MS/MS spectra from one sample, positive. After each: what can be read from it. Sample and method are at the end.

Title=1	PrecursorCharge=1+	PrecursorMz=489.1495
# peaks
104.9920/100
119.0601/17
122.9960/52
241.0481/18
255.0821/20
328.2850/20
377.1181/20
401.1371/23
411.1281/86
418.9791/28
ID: No formula scored well. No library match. tR 1913 s.

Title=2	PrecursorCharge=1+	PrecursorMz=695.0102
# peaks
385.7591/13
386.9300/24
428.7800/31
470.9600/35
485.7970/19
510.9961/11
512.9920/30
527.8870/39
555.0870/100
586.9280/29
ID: Likely inorganic or metal-containing ion. tR 1915 s.

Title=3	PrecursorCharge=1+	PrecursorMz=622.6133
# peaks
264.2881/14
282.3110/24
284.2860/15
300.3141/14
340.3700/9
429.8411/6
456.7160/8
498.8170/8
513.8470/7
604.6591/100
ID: Best ion formula, uncertain: C40H80NO3+. Another ion of the same compound would help confirm this. Much of the strong signal is not assigned to this ion. tR 1915 s.

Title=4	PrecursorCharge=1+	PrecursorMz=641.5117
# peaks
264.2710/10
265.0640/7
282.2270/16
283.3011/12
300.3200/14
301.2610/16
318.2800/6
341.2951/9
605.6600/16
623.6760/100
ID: Best ion formula, uncertain: C39H70NaO5+. Another ion of the same compound would help confirm this. Much of the strong signal is not assigned to this ion. tR 1915 s.

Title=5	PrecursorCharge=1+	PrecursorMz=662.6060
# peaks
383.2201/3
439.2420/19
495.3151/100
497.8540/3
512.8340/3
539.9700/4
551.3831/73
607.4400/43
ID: Best ion formula, uncertain: C40H81NNaO4+. Another ion of the same compound would help confirm this. Much of the strong signal is not assigned to this ion. tR 1915 s.

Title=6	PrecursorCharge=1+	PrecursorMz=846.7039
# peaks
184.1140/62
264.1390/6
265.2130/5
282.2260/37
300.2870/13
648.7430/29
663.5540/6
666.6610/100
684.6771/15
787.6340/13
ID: Best ion formula, uncertain: C48H96NO10+. A better scan would help confirm this. tR 1913 s.

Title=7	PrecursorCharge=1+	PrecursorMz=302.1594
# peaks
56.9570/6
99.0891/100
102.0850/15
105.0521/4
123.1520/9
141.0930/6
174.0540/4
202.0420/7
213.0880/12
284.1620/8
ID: Best ion formula, uncertain: C14H24NO6+. A better scan would help confirm this. tR 1914 s.

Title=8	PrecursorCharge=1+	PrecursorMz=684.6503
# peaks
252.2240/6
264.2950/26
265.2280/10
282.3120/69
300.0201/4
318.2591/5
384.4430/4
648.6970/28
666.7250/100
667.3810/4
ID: Best ion formula, uncertain: C42H86NO5+. Much of the strong signal is not assigned to this ion. tR 1916 s.

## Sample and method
Sample origin: Homo sapiens
Mass spectrometer: Orbitrap Eclipse
Study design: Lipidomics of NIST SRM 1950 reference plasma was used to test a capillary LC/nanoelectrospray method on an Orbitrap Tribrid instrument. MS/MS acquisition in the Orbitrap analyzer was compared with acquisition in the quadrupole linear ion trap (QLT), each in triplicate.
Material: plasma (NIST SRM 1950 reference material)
Method: MS/MS in quadrupole linear ion trap
Data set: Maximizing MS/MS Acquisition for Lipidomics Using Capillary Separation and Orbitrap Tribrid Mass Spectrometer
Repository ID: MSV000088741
